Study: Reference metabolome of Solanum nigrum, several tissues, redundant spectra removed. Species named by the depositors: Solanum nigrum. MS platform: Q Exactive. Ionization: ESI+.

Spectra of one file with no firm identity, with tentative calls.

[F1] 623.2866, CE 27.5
s [over 30%] at m/z 623.287 [precursor].
m [10 to 30%] at m/z 605.276 [C36H37N4O5+ (H2O lost)].
w [up to 10%] at m/z 433.202 [C27H29O5+ (C9H10N4O lost)]	445.200 [C26H27N3O4+•]	447.222	458.210 [C27H28N3O4+ (C9H11NO2 lost)]	459.218	518.232 [C29H32N3O6+ (C7H7N lost)]	533.256 [C33H33N4O3+ (C3H6O3 lost)]	563.267 [C34H35N4O4+ (C2H4O2 lost)].
Tentative composition C36H39N4O6+. Confidence 0.63.

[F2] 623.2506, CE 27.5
s [over 30%] at m/z 545.219 [C33H29N4O4+ (C2H6O3 lost)]	605.240 [C35H33N4O6+ (H2O lost)]	623.250 [precursor].
m [10 to 30%] at m/z 67.055 [C5H7+]	79.055 [C6H7+]	81.071 [C6H9+]	91.055 [C7H7+]	499.213	529.225	573.213 [C34H29N4O5+ (CH6O2 lost)].
Ion C35H35N4O7+, likely [M+H]+ of C35H34N4O7; structure open. Confidence 0.80.

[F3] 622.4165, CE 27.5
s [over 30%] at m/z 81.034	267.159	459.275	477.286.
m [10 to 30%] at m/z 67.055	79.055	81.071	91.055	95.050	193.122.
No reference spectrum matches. Formula: undetermined. Low-mass fragments fit 95.050 C6H7O+, 91.055 C7H7+, 81.071 C6H9+, 81.034 C5H5O+.

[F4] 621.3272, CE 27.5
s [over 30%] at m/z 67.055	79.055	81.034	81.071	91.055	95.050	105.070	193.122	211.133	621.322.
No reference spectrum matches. Formula: undetermined. Low-mass fragments fit 105.070 C8H9+, 95.050 C6H7O+, 91.055 C7H7+, 81.071 C6H9+, 81.034 C5H5O+, 79.055 C6H7+.

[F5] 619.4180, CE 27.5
s [over 30%] at m/z 619.419 [precursor].
m [10 to 30%] at m/z 283.152 [C13H24NaO5+].
w [up to 10%] at m/z 55.055 [C4H7+]	67.055 [C5H7+]	69.071 [C5H9+]	81.071 [C6H9+]	83.086 [C6H11+]	95.086 [C7H11+]	109.102 [C8H13+]	211.133 [C12H19O3+].
Ion C34H60NaO8+, likely [M+Na]+ of C34H60O8; structure open. Confidence 0.90.

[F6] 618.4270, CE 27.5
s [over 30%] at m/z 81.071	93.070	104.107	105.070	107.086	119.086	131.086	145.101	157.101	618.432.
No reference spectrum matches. Formula candidates: C38H56N3O4+, score 0.66. If right, neutral C38H55N3O4, [M+H]+. Under C38H56N3O4+: fragments: 157.101 C12H13+, 145.101 C11H13+, 131.086 C10H11+, 119.086 C9H11+, 107.086 C8H11+, 105.070 C8H9+, 104.107 C5H14NO+, 93.070 C7H9+, 81.071 C6H9+.

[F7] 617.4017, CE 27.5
s [over 30%] at m/z 617.402 [precursor].
m [10 to 30%] at m/z 283.152 [C13H24NaO5+].
w [up to 10%] at m/z 67.055 [C5H7+]	79.055 [C6H7+]	81.071 [C6H9+]	91.055 [C7H7+]	93.071 [C7H9+]	95.086 [C7H11+]	119.086 [C9H11+]	339.178 [C16H28NaO6+].
Ion C34H58NaO8+, likely [M+Na]+ of C34H58O8; structure open. Confidence 0.77.

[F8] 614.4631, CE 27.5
s [over 30%] at m/z 67.055 [C5H7+]	79.055 [C6H7+]	81.071 [C6H9+]	89.060	91.055 [C7H7+]	93.070 [C7H9+]	133.086	415.254	503.373 [C31H51O5+ (C3H13NO3 lost)]	529.389 [C33H53O5+ (CH11NO3 lost)].
Ion C34H64NO8+, likely [M+NH4]+ of C34H60O8; structure open. Confidence 0.77.

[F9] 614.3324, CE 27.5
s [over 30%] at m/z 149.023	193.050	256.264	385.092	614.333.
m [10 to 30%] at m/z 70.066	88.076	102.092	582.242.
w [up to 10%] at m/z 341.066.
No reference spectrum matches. Formula candidates: C34H48NO9+, score 0.63. Under C34H48NO9+: peaks explained: 385.092 C20H17O8+, 341.066 C18H13O7+, 256.264 C16H34NO+, 193.050 C10H9O4+, 149.023 C8H5O3+.

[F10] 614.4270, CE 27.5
s [over 30%] at m/z 67.055 [C5H7+]	79.055 [C6H7+]	81.034 [C5H5O+]	81.071 [C6H9+]	91.055 [C7H7+]	93.071 [C7H9+]	211.133 [C12H19O3+]	267.159 [C15H23O4+]	285.170 [C15H25O5+]	543.369 [C33H51O6+ (H9NO3 lost)].
Ion C33H60NO9+, likely [M+NH4]+ of C33H56O9; structure open. Confidence 0.79.

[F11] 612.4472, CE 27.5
s [over 30%] at m/z 67.055 [C5H7+]	79.055 [C6H7+]	81.034 [C5H5O+]	81.071 [C6H9+]	93.071 [C7H9+]	95.086 [C7H11+]	105.070 [C8H9+]	267.159 [C15H23O4+]	335.258 [C21H35O3+]	527.374 [C33H51O5+ (CH11NO3 lost)].
Ion C34H62NO8+, likely [M+NH4]+ of C34H58O8; structure open. Confidence 0.81.

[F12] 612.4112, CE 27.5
s [over 30%] at m/z 67.055 [C5H7+]	79.055 [C6H7+]	81.034 [C5H5O+]	81.071 [C6H9+]	91.055 [C7H7+]	93.071 [C7H9+]	105.070 [C8H9+]	119.086 [C9H11+]	211.133 [C12H19O3+]	479.301 [C27H43O7+ (C6H15NO2 lost)].
Tentative composition C33H58NO9+. Confidence 0.63.

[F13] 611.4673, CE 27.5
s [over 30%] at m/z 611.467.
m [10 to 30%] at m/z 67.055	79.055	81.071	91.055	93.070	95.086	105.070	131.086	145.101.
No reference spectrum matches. Formula: undetermined. Low-mass fragments fit 145.101 C11H13+, 131.086 C10H11+, 105.070 C8H9+, 95.086 C7H11+, 93.070 C7H9+, 91.055 C7H7+, 81.071 C6H9+, 79.055 C6H7+.

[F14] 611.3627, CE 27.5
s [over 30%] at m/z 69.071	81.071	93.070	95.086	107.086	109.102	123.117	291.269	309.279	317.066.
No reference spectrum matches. Formula: undetermined. Low-mass fragments fit 123.117 C9H15+, 109.102 C8H13+, 107.086 C8H11+, 95.086 C7H11+, 93.070 C7H9+, 81.071 C6H9+.

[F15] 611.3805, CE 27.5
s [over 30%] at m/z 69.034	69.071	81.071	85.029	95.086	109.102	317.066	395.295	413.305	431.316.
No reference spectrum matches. Formula candidates: C33H55O10+, score 0.17. Low-mass fragments fit 109.102 C8H13+, 95.086 C7H11+, 85.029 C4H5O2+, 81.071 C6H9+.
